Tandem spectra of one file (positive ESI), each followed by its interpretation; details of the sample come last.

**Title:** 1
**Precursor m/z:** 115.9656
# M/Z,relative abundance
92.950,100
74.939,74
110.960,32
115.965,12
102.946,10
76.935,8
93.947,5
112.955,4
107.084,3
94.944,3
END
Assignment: Likely inorganic or metal-containing ion. (p = 0.80). Retention 6.2 min.

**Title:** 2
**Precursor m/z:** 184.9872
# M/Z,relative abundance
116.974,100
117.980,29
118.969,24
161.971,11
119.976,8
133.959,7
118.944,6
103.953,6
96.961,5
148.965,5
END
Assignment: Likely inorganic or metal-containing ion. This scan alone may not settle the call. (p = 0.78). Retention 6.2 min.

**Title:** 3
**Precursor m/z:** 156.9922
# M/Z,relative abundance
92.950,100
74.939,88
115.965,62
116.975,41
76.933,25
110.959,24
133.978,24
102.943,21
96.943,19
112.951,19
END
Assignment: Likely inorganic or metal-containing ion. (p = 0.80). Retention 6.3 min.

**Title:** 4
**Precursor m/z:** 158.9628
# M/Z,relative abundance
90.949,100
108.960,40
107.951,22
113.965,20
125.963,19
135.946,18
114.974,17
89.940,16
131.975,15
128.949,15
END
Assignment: Likely inorganic or metal-containing ion. (p = 0.80). Retention 6.7 min.

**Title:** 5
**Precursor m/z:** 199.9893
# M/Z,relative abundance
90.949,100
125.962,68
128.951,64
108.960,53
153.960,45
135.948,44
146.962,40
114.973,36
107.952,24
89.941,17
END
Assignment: Likely inorganic or metal-containing ion. (p = 0.80). Retention 6.8 min.

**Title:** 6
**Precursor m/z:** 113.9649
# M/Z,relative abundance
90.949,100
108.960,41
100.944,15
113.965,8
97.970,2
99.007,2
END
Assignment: Reads as iron adduct ion (FeC2H4NO+). This scan alone may not settle the call. (p = 0.87). Retention 6.9 min.

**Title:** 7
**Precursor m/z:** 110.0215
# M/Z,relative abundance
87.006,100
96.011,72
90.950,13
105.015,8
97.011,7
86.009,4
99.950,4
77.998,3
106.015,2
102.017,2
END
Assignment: Reads as magnesium adduct ion (MgC2H4N3O+). This scan alone may not settle the call. (p = 0.82). Retention 6.9 min.

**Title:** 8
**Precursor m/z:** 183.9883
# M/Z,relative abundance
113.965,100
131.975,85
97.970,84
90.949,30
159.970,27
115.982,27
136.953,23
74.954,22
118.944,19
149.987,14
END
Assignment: Likely inorganic or metal-containing ion. (p = 0.80). Retention 6.9 min.

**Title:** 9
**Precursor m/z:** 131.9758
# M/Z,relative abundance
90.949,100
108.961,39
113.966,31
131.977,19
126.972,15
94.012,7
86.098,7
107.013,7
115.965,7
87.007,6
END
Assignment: Likely inorganic or metal-containing ion. (p = 0.80). Retention 7.0 min.

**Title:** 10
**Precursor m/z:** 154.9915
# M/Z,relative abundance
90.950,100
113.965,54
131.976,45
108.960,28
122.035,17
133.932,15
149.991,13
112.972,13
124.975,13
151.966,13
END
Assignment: Likely inorganic or metal-containing ion. This scan alone may not settle the call. (p = 0.71). Retention 7.0 min.

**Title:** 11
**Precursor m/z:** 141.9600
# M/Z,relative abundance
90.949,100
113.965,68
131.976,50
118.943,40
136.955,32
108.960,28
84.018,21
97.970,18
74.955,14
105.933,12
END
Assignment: Likely inorganic or metal-containing ion. (p = 0.80). Retention 7.0 min.

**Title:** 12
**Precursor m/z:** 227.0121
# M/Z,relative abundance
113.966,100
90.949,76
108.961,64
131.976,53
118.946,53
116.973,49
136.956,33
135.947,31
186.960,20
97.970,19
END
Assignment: Likely inorganic or metal-containing ion. This scan alone may not settle the call. (p = 0.62). Retention 7.0 min.

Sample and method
Species: Mus musculus
Instrument: maXis
Study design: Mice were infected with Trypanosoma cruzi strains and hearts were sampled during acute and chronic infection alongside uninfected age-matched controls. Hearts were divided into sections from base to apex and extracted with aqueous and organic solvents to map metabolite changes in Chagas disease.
Material: heart tissue
Health: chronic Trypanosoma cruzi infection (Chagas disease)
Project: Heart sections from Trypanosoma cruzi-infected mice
